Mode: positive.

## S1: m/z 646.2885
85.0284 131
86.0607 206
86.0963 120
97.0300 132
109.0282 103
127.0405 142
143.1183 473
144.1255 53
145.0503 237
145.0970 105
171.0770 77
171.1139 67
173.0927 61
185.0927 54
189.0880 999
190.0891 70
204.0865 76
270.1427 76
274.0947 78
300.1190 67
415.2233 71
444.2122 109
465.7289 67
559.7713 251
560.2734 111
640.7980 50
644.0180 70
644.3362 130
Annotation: Low-mass fragments fit 145.0970 C6H13N2O2+, 143.1183 C7H15N2O+, 86.0963 C5H12N+, 86.0607 C4H8NO+, 85.0284 C4H5O2+. Formula: undetermined. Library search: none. RT = 2.5 min

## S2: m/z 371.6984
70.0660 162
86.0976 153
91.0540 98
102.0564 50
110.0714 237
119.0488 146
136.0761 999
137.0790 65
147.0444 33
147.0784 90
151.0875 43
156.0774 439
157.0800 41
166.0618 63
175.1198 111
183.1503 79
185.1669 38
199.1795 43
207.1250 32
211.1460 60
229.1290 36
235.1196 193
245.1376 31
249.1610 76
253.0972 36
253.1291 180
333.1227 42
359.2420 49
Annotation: Low-mass fragments fit 136.0761 C8H10NO+, 110.0714 C5H8N3+, 91.0540 C7H7+, 70.0660 C4H8N+. Formula: undetermined. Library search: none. RT = 2.9 min

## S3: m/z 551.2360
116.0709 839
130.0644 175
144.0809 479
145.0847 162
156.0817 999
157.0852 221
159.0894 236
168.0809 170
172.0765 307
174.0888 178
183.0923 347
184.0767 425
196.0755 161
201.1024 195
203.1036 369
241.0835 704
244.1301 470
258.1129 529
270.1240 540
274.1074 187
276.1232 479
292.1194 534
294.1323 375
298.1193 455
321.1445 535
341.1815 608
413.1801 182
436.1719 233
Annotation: Low-mass fragments fit 156.0817 C11H10N+, 144.0809 C10H10N+, 116.0709 C5H10NO2+. Formula: undetermined. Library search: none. RT = 2.8 min

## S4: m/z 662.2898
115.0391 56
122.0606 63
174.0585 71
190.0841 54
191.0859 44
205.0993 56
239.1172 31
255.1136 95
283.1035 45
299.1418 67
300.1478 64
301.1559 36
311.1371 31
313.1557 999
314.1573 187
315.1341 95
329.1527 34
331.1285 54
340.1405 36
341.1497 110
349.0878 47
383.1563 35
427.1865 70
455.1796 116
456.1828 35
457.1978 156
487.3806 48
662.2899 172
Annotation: Low-mass fragments fit 122.0606 C7H8NO+, 115.0391 C5H7O3+. Formula: undetermined. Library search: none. RT = 6.4 min

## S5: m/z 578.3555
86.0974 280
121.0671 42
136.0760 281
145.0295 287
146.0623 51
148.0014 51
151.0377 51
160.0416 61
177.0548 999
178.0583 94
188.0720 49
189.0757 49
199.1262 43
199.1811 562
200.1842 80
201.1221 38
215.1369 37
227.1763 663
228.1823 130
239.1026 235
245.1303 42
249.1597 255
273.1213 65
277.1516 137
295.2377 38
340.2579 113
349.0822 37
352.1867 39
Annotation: Likely formula C29H47N5O7 ([M+H]+, ion C29H48N5O7+). RT = 3.7 min.
Structure candidates for C29H47N5O7 [M+H]+, most likely first: CCC(C)C(N)C(=O)NC(CC(C)C)C(=O)NC(CC(C)C)C(=O)NC(Cc1ccc(O)cc1)C(=O)NCC(=O)O (in silico) 7%; CCC(C)C(N)C(=O)NC(C(=O)NC(C(=O)NCC(=O)NC(Cc1ccc(O)cc1)C(=O)O)C(C)CC)C(C)CC (in silico) 5%; none of these 88%
Peak formulas, by exact mass: 340.2579 C13H34N5O5+; 277.1516 C10H21N4O5+; 249.1597 C14H21N2O2+; 239.1026 C11H15N2O4+; 227.1763 C12H23N2O2+; 199.1811 C11H23N2O+; 189.0757 C8H13O5+; 188.0720 C11H10NO2+; 177.0548 C10H9O3+; 145.0295 C9H5O2+; 136.0760 C8H10NO+; 86.0974 C5H12N+

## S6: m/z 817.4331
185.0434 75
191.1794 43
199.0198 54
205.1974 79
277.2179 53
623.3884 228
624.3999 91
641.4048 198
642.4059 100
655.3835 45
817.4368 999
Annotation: The ion is C42H66NaO14+. Likely class: Prenol lipids. RT = 5.1 min.
Peak formulas, by exact mass: 817.4368 C42H66NaO14+ precursor; 655.3835 C36H56NaO9+; 641.4048 C36H58NaO8+; 277.2179 C18H29O2+; 191.1794 C14H23+; 185.0434 C6H10NaO5+

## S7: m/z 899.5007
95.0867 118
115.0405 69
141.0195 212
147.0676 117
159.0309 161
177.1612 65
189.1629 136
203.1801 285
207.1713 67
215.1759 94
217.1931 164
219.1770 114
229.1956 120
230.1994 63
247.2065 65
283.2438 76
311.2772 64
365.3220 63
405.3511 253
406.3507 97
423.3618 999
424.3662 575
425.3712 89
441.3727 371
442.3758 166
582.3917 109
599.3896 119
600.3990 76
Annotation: Formula: undetermined. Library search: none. RT = 5.5 min

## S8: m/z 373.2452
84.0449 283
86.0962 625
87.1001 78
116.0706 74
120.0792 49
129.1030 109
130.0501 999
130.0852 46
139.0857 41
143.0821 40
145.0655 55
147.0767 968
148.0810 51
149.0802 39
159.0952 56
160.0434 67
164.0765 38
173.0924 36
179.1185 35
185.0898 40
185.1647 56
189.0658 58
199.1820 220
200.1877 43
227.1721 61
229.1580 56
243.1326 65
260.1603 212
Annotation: Tentatively Ile-Ile-Gln, CCC(C)C(N)C(=O)NC(C(=O)NC(CCC(N)=O)C(=O)O)C(C)CC or a related isomer (C17H32N4O5, [M+H]+). Likely class: Polypeptides. RT = 2.6 min.
Structure candidates for C17H32N4O5 [M+H]+, most likely first: Leu-Leu-Gln, CC(C)CC(N)C(=O)NC(CC(C)C)C(=O)NC(CCC(N)=O)C(=O)O 12%; Ile-Ile-Gln, CCC(C)C(N)C(=O)NC(C(=O)NC(CCC(N)=O)C(=O)O)C(C)CC 9%; Leu-Ile-Gln, CCC(C)C(NC(=O)C(N)CC(C)C)C(=O)NC(CCC(N)=O)C(=O)O 8%; Ile-Leu-Gln, CCC(C)C(N)C(=O)NC(CC(C)C)C(=O)NC(CCC(N)=O)C(=O)O 7%; none of these 64%
Peak formulas, by exact mass: 260.1603 C11H22N3O4+; 189.0658 C10H9N2O2+; 185.1647 C10H21N2O+; 147.0767 C5H11N2O3+; 145.0655 C10H9O+; 130.0501 C5H8NO3+; 129.1030 C6H13N2O+; 116.0706 C5H10NO2+; 86.0962 C5H12N+; 84.0449 C4H6NO+

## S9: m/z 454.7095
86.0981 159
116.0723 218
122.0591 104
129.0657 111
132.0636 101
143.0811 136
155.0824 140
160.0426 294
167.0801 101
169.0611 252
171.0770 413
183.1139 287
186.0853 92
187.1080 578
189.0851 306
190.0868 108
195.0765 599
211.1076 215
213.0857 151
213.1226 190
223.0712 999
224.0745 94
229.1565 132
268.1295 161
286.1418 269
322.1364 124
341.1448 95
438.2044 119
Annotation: Low-mass fragments fit 169.0611 C7H9N2O3+, 143.0811 C6H11N2O2+, 129.0657 C5H9N2O2+. Formula: undetermined. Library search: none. RT = 2.4 min

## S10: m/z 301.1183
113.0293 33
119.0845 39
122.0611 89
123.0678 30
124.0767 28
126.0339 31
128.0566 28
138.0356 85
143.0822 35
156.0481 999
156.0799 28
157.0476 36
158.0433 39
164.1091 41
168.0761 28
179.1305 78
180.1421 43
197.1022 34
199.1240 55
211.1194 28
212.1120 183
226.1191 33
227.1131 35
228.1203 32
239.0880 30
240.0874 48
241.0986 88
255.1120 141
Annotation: Mass differences fit CH2O2 to 255.1120. Low-mass fragments fit 122.0611 C7H8NO+. Formula: undetermined. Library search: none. RT = 3.8 min

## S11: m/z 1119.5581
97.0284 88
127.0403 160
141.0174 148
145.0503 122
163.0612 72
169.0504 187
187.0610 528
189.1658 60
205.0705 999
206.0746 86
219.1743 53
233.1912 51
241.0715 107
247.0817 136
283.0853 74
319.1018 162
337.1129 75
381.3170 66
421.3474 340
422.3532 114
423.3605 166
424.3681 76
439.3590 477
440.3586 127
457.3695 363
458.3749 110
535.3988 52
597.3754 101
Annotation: Likely formula C54H86O24 ([M+H]+, ion C54H87O24+). RT = 4.4 min.
Peak formulas, by exact mass: 457.3695 C30H49O3+; 439.3590 C30H47O2+; 421.3474 C30H45O+; 381.3170 C27H41O+; 337.1129 C13H21O10+; 319.1018 C13H19O9+; 247.0817 C10H15O7+; 241.0715 C11H13O6+; 233.1912 C16H25O+; 219.1743 C15H23O+; 205.0705 C8H13O6+; 187.0610 C8H11O5+; 169.0504 C8H9O4+; 163.0612 C6H11O5+; 145.0503 C6H9O4+; 97.0284 C5H5O2+

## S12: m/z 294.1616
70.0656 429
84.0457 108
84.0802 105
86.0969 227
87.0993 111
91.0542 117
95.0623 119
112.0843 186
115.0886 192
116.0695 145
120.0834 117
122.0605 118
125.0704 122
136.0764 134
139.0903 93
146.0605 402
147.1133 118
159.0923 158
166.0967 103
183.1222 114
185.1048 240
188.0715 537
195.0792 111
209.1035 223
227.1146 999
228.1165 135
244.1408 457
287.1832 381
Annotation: Low-mass fragments fit 159.0923 C10H11N2+, 147.1133 C6H15N2O2+, 136.0764 C8H10NO+, 122.0605 C7H8NO+, 91.0542 C7H7+, 86.0969 C5H12N+, 84.0802 C5H10N+, 70.0656 C4H8N+. Formula: undetermined. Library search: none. RT = 2.5 min

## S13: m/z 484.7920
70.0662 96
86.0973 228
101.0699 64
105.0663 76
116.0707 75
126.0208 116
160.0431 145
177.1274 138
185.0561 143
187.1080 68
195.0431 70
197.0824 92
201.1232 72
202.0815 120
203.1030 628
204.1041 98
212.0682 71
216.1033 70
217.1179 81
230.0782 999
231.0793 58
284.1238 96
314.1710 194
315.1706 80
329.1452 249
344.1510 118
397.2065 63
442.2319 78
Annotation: Low-mass fragments fit 116.0707 C5H10NO2+, 105.0663 C3H9N2O2+, 86.0973 C5H12N+. Formula: undetermined. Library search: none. RT = 3.4 min

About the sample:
Organism or sample type: Acinonyx jubatus
Instrument: maXis
Sample metadata: treatment: original diet (Special Beef); method: C18 positive ESI maXis; health: healthy; material: feces
Project: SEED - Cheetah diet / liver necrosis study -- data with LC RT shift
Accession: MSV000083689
